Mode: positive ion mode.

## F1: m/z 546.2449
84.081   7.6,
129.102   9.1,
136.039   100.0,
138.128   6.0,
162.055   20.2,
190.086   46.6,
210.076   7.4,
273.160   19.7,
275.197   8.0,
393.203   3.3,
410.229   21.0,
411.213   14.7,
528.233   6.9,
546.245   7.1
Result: C27H36N3O9+; most likely C27H35N3O9 as [M+H]+. No structure assigned. Confidence 0.80. Elutes at 6.2 min.

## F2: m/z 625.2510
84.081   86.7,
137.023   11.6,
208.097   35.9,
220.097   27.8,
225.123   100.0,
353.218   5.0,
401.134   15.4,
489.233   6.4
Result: Fragments: 401.134 C20H21N2O7+, 225.123 C11H17N2O3+, 220.097 C12H14NO3+, 208.097 C11H14NO3+, 137.023 C7H5O3+, 84.081 C5H10N+. [M+H]+ of C31H36N4O10; best candidate, uncertain: Protochelin, O=C(NCCCCNC(=O)C(CCCCNC(=O)c1cccc(O)c1O)NC(=O)c1cccc(O)c1O)c1cccc(O)c1O. Class: Benzene and substituted derivatives. Confidence 0.67. Elutes at 6.4 min.
Candidates for C31H36N4O10 [M+H]+, with the chance of each: Protochelin, O=C(NCCCCNC(=O)C(CCCCNC(=O)c1cccc(O)c1O)NC(=O)c1cccc(O)c1O)c1cccc(O)c1O: 0.67; O=C(NCCCCC(NC(=O)c1ccc(O)cc1O)C(=O)NCCCCNC(=O)c1cccc(O)c1O)c1ccc(O)c(O)c1: 0.04; none of these: 0.29

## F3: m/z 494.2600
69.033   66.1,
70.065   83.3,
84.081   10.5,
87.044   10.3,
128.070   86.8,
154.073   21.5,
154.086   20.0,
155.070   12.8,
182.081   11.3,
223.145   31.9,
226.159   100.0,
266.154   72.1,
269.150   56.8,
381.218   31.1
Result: Composition C22H40NO11+; not identified further. Class: Carboxylic acids and derivatives. A better scan would help confirm this. Confidence 0.94. Elutes at 6.9 min.

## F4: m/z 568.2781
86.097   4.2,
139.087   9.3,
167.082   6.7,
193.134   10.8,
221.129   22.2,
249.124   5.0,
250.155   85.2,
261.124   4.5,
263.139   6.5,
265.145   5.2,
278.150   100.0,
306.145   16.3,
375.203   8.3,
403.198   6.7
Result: By mass alone: 167.082 C8H11N2O2+, 139.087 C7H11N2O+. Elutes at 6.5 min.

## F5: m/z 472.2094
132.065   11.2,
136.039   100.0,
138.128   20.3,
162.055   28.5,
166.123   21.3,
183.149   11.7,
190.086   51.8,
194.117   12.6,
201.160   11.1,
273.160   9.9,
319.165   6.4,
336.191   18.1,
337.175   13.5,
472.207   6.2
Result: C24H30N3O7+; most likely C24H29N3O7 as [M+H]+. No structure assigned. Confidence 0.78. Elutes at 6.5 min.

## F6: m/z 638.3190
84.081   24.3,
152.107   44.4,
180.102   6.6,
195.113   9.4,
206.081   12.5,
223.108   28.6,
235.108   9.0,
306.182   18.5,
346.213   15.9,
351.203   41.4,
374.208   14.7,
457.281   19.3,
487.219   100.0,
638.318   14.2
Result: C33H44N5O8+; most likely C33H43N5O8 as [M+H]+. No structure assigned. Confidence 0.84. Elutes at 6.6 min.

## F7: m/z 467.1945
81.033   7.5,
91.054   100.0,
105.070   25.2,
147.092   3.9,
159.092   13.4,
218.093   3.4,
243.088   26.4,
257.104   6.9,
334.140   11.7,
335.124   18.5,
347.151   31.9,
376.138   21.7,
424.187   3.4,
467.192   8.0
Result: C24H27N4O6+; most likely C24H26N4O6 as [M+H]+. No structure assigned. Class: Pteridines and derivatives. Confidence 0.85. Elutes at 6.8 min.
Candidates for C24H26N4O6 [M+H]+, with the chance of each: Cc1cc2nc3c(=O)n(Cc4ccccc4)c(=O)nc-3n(CC(O)C(O)C(O)CO)c2cc1C: 0.30; none of these: 0.70

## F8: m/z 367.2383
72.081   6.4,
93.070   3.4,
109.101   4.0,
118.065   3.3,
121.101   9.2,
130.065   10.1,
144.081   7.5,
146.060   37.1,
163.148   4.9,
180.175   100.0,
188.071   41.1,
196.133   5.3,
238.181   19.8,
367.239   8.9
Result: C23H31N2O2+; most likely C23H30N2O2 as [M+H]+. No structure assigned. Confidence 0.82. Elutes at 6.9 min.

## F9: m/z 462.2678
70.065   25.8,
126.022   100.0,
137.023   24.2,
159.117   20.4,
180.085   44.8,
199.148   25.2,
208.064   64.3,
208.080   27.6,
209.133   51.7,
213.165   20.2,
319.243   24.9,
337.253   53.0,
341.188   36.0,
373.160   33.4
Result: Best ion formula, uncertain: C26H40NO4S+. Confidence 0.61. Elutes at 6.4 min.

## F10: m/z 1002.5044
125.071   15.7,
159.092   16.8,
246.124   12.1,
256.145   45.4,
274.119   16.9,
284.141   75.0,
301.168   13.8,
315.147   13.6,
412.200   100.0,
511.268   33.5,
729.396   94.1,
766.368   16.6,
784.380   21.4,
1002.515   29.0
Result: By mass alone: 159.092 C10H11N2+, 125.071 C6H9N2O+. Possible markers: 159.092 (tryptophan immonium). Elutes at 6.2 min.

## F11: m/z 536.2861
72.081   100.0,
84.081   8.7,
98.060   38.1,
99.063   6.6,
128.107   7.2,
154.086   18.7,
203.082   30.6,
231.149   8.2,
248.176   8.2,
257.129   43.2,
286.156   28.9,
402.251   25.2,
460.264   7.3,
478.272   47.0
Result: C28H42NO9+; most likely C28H41NO9 as [M+H]+. No structure assigned. A better scan would help confirm this. Confidence 0.77. Elutes at 7.1 min.

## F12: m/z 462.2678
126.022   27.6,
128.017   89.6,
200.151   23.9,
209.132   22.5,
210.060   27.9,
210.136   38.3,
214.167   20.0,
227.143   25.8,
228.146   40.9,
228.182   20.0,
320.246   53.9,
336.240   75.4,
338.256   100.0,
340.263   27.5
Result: Best ion formula, uncertain: C26H40NO4S+. Some main peaks are unassigned, so the spectrum may be mixed. Elutes at 6.6 min.

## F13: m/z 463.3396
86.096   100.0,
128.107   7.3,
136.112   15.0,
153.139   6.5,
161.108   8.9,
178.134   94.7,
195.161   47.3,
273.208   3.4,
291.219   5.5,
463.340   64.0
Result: Formula candidates: C24H43N6O3+, score 0.37. By mass alone: 161.108 C10H13N2+, 136.112 C9H14N+, 86.096 C5H12N+. Possible markers: 86.096 (leucine or isoleucine immonium). Elutes at 7.1 min.

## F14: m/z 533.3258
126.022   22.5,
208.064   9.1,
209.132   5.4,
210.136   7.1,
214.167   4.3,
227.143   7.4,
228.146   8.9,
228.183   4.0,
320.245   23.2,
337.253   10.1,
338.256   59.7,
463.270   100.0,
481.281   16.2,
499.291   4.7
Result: Best ion formula, uncertain: C26H49N2O7S+. Elutes at 6.6 min.

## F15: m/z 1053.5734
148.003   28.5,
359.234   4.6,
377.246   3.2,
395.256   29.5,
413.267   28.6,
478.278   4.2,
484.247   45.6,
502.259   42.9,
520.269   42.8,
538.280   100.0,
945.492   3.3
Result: Composition C52H90N2NaO14S2+; not identified further. Class: Steroids and steroid derivatives. Confidence 1.00. Elutes at 6.7 min.

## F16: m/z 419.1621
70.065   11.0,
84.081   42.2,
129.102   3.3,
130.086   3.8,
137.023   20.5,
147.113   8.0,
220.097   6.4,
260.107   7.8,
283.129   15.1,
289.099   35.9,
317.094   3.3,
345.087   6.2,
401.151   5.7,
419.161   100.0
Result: Formula candidates: C19H28N2NaO5S+, score 0.12. Precursor loses H2O to 401.151. By mass alone: 147.113 C6H15N2O2+, 84.081 C5H10N+, 70.065 C4H8N+. Possible markers: 84.081 (lysine or pipecolate immonium), 70.065 (proline immonium). Elutes at 6.2 min.

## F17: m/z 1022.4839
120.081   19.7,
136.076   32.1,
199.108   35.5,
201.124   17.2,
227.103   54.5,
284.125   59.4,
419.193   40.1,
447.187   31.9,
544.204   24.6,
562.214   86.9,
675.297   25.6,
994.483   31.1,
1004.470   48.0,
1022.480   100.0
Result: By mass alone: 136.076 C8H10NO+, 120.081 C8H10N+. Possible markers: 136.076 (tyrosine immonium), 120.081 (phenylalanine immonium). Elutes at 6.6 min.

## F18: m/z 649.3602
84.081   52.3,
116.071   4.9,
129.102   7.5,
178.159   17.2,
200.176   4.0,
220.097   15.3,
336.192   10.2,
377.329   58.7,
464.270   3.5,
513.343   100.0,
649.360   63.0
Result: By mass alone: 129.102 C6H13N2O+, 84.081 C5H10N+. Possible markers: 84.081 (lysine or pipecolate immonium). Elutes at 6.7 min.

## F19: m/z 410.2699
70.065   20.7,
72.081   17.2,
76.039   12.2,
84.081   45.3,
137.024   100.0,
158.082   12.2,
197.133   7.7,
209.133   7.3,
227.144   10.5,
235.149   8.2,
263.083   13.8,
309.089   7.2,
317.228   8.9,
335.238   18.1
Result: Formula candidates: C26H36NO3+, score 0.59. The first would be C26H35NO3 as [M+H]+. Precursor loses C2H5NO2 to 335.238. By mass alone: 84.081 C5H10N+, 72.081 C4H10N+, 70.065 C4H8N+. Possible markers: 84.081 (lysine or pipecolate immonium), 70.065 (proline immonium). Elutes at 6.3 min.

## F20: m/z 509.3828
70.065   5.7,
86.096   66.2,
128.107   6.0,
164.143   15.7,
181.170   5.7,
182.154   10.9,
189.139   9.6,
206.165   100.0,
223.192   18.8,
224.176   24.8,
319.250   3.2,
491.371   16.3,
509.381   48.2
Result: C26H49N6O4+; most likely C26H48N6O4 as [M+H]+. No structure assigned. Confidence 0.79. Elutes at 6.7 min.

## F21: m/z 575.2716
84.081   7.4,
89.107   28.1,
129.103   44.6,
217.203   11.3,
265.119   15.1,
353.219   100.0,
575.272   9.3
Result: Formula candidates: C28H39N4O9+, score 0.13. By mass alone: 129.103 C6H13N2O+, 89.107 C4H13N2+, 84.081 C5H10N+. Elutes at 6.2 min.

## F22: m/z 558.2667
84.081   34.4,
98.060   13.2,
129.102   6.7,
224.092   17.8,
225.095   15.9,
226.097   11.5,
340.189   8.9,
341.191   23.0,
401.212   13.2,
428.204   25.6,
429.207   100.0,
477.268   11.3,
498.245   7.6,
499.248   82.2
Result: Composition C28H41NNaO9+; not identified further. A better scan would help confirm this. Elutes at 7.2 min.

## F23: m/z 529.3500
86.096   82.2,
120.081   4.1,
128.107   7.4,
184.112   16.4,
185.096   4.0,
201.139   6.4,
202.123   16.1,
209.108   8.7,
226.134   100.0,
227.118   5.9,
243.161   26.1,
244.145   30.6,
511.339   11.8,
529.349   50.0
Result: C28H45N6O4+; most likely C28H44N6O4 as [M+H]+. No structure assigned. Confidence 0.75. Elutes at 6.3 min.

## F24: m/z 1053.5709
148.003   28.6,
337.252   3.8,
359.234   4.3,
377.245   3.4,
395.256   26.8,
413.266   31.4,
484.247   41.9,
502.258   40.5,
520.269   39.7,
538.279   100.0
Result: Composition C52H90N2NaO14S2+; not identified further. Class: Steroids and steroid derivatives. Confidence 1.00. Elutes at 6.5 min.

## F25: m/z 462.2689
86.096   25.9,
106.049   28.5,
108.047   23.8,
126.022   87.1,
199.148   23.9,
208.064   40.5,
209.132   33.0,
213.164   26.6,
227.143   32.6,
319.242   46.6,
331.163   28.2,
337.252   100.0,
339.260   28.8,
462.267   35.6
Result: Best ion formula, uncertain: C26H40NO4S+. Confidence 0.64. Elutes at 7.1 min.

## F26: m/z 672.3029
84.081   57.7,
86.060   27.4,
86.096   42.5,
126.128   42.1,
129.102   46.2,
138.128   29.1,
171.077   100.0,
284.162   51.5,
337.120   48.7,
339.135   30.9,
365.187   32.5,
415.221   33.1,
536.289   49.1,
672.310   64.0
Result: By mass alone: 171.077 C7H11N2O3+, 129.102 C6H13N2O+, 84.081 C5H10N+. Possible markers: 84.081 (lysine or pipecolate immonium). Elutes at 6.4 min.

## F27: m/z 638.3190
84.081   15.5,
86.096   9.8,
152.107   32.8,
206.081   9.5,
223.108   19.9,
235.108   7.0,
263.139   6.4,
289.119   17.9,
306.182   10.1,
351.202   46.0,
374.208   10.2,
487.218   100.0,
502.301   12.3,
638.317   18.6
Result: C33H44N5O8+; most likely C33H43N5O8 as [M+H]+. No structure assigned. Confidence 0.84. Elutes at 7.2 min.

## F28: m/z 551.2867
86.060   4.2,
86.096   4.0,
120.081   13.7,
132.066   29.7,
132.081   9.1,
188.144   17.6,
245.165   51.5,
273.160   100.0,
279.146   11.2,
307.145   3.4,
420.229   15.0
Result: Formula candidates: C30H39N4O6+, score 0.18. By mass alone: 132.081 C9H10N+, 132.066 C5H10NO3+, 120.081 C8H10N+. Elutes at 7.1 min.

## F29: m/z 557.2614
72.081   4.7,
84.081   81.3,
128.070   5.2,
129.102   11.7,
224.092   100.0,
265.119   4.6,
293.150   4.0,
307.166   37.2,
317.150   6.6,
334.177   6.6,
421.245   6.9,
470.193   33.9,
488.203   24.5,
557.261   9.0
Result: Assigned ions: 470.193 C24H28N3O7+, 307.166 C16H23N2O4+, 224.092 C11H14NO4+, 84.081 C5H10N+. C28H37N4O8+; most likely C28H36N4O8 as [M+H]+. No structure assigned. Confidence 0.82. Elutes at 7.1 min.

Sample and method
Sample origin: Burkholderia
Mass spectrometer: Orbitrap ID-X
Method: Orbitrap ID-X LC-MS/MS
Extract: butanol
Medium: 2S4G
Title: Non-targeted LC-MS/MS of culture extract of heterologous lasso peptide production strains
